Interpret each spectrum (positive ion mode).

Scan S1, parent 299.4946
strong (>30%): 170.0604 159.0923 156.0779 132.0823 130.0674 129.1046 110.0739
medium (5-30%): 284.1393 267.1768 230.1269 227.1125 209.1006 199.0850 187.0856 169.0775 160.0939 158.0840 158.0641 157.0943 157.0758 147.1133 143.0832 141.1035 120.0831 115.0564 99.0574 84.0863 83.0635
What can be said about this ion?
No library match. No formula scored well. Retention time: 2.8 min.

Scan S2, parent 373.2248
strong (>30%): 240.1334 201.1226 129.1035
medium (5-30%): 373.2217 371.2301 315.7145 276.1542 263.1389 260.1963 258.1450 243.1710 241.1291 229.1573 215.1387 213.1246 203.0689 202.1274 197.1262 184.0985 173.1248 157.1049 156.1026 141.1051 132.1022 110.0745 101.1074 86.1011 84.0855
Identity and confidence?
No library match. Candidate ion formulas, none certain: C17H33N4O3S+ (73% of fragment height). Low-mass fragments fit 156.1026 C8H14NO2+, 129.1035 C6H13N2O+, 101.1074 C5H13N2+. Retention time: 2.9 min.

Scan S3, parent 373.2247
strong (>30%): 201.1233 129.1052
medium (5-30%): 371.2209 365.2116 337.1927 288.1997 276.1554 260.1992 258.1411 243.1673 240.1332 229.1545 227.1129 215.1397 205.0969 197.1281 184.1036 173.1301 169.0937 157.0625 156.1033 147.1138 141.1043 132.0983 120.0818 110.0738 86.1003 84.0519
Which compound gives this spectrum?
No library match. No formula scored well. Low-mass fragments fit 120.0818 C8H10N+. Retention time: 2.9 min.

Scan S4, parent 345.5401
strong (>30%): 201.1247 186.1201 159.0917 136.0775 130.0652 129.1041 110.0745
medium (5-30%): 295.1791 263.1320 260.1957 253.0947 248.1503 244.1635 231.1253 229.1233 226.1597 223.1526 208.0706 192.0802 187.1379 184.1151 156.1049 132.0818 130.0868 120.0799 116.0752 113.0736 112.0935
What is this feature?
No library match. No formula scored well. Low-mass fragments fit 132.0818 C9H10N+, 130.0868 C6H12NO2+, 130.0652 C9H8N+. Retention time: 2.9 min.

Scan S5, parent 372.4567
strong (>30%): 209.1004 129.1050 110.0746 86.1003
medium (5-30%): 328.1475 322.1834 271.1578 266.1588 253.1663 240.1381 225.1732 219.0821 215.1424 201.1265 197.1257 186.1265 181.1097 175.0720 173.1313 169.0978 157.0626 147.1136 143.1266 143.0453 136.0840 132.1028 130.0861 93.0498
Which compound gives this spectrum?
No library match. No formula scored well. Low-mass fragments fit 143.0453 C5H7N2O3+, 132.1028 C6H14NO2+. Retention time: 2.9 min.

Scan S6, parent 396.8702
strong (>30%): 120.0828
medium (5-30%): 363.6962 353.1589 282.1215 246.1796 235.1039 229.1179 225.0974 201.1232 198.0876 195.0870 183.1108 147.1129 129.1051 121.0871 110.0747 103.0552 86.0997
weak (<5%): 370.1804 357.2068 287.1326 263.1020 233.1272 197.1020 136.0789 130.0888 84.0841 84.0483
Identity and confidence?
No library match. No formula scored well. Low-mass fragments fit 147.1129 C6H15N2O2+, 103.0552 C8H7+. Retention time: 2.9 min.

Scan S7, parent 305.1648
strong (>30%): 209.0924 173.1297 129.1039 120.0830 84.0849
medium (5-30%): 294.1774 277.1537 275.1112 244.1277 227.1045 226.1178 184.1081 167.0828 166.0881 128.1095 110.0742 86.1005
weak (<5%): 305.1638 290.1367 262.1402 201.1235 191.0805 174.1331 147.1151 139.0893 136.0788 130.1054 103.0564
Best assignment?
Tentative composition C20H21N2O+. This ion alone may not settle the call. Some main peaks are unassigned, so the spectrum may be mixed. Retention time: 3.0 min.

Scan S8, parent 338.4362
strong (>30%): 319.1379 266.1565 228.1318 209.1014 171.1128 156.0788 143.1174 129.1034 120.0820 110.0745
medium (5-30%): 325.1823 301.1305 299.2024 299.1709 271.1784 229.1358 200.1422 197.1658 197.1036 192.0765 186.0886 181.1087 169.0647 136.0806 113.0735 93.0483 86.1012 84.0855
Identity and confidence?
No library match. No formula scored well. Low-mass fragments fit 129.1034 C6H13N2O+, 120.0820 C8H10N+. Retention time: 3.0 min.

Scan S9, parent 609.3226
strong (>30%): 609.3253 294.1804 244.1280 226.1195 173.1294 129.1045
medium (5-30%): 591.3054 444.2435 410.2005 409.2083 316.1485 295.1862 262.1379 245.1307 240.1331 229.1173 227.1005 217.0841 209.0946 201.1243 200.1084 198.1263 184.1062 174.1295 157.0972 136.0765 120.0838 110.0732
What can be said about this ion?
C28H45N6O9+; most likely C28H44N6O9 as [M+H]+. No structure assigned. Confidence 0.95. Retention time: 3.0 min.
Candidates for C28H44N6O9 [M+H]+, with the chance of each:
- CC(C)CC(NC(=O)C(N)CO)C(=O)NC(CC(=O)O)C(=O)NC(CCCCN)C(=O)NC(Cc1ccccc1)C(=O)O (in silico), p=0.07
- CCC(C)C(NC(=O)C(N)CO)C(=O)NC(CC(=O)O)C(=O)NC(CCCCN)C(=O)NC(Cc1ccccc1)C(=O)O (in silico), p=0.06
- none of these, p=0.87
Peak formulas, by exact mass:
- 609.3253 C28H45N6O9+ (precursor)
- 444.2435 C19H34N5O7+
- 409.2083 C19H29N4O6+
- 226.1195 C10H16N3O3+
- 217.0841 C9H9N6O+
- 209.0946 C13H11N3+•
- 201.1243 C9H17N2O3+
- 200.1084 C13H14NO+
- 173.1294 C8H17N2O2+
- 157.0972 C7H13N2O2+
- 136.0765 C8H10NO+

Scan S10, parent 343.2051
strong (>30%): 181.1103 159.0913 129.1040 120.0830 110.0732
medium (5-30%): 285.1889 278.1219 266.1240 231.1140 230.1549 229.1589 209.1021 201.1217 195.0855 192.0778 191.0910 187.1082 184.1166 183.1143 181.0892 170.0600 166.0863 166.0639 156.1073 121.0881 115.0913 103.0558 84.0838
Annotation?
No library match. No formula scored well. Retention time: 3.0 min.

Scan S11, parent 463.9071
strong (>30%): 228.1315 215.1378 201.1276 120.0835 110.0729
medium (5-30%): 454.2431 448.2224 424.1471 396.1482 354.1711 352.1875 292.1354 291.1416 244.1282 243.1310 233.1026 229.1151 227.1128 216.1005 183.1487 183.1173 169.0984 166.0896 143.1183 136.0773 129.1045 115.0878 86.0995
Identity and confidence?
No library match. No formula scored well. Low-mass fragments fit 115.0878 C5H11N2O+. Retention time: 3.0 min.

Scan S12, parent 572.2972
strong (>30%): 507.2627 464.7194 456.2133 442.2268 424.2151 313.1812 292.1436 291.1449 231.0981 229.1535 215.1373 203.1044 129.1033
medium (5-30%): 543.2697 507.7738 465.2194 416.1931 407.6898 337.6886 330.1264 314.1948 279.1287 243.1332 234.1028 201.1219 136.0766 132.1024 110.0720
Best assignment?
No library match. No formula scored well. Low-mass fragments fit 136.0766 C8H10NO+, 129.1033 C6H13N2O+. Retention time: 3.0 min.

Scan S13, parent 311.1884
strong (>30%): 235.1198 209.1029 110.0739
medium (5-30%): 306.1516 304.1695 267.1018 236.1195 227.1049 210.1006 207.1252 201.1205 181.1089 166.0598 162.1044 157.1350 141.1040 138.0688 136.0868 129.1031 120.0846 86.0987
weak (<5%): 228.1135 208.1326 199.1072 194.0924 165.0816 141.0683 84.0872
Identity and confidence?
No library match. No formula scored well. Low-mass fragments fit 136.0868 C7H10N3+, 129.1031 C6H13N2O+. Retention time: 3.1 min.

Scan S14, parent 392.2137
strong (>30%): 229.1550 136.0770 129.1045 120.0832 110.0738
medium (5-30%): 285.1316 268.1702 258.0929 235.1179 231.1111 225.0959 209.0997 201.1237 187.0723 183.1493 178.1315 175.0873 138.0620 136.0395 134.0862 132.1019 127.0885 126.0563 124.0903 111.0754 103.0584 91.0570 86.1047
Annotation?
Tentative composition C20H30N3O5+. This scan alone may not settle the call. Retention time: 3.1 min.

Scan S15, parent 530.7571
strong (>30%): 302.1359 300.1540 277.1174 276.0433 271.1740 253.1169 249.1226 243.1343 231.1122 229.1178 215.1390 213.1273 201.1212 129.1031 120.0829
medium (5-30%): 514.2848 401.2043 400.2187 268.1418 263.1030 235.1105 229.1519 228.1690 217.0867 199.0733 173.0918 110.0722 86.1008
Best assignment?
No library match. No formula scored well. Low-mass fragments fit 173.0918 C7H13N2O3+, 129.1031 C6H13N2O+. Retention time: 3.1 min.

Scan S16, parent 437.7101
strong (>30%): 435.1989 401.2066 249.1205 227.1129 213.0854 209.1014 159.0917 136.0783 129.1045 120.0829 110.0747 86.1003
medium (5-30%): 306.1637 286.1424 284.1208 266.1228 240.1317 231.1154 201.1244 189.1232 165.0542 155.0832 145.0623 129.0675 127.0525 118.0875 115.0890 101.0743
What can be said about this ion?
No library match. No formula scored well. Low-mass fragments fit 159.0917 C10H11N2+, 118.0875 C5H12NO2+. Retention time: 3.2 min.

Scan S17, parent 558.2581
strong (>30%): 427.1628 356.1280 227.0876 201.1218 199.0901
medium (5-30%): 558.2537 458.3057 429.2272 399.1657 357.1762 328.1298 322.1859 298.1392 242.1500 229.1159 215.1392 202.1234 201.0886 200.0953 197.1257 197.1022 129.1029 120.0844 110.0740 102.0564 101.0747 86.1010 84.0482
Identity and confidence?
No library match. No formula scored well. Low-mass fragments fit 129.1029 C6H13N2O+. Retention time: 3.3 min.

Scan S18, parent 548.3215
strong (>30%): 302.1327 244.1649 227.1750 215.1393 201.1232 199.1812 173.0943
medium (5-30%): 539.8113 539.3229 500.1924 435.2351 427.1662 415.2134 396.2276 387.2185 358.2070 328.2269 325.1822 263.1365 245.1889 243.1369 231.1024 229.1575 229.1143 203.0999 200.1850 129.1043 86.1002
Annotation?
Tentative composition C27H50NO8S+. The call may need more than this one scan. Some main peaks are unassigned, so the spectrum may be mixed. Retention time: 3.3 min.

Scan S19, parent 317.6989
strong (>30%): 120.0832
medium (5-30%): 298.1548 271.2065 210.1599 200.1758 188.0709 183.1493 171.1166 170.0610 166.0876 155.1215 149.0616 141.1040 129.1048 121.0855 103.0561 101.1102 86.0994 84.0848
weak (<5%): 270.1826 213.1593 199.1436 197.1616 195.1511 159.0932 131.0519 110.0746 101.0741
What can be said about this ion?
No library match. No formula scored well. Retention time: 3.4 min.

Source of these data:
Organism: Homo sapiens
Acquired on: maXis
This injection: material: sputum; extract: ethyl acetate and methanol; method: Bruker maXis Impact II, C18 reversed-phase LC-MS/MS; clinical group: cystic fibrosis
Dataset: Longitudinal CF Sputum Samples
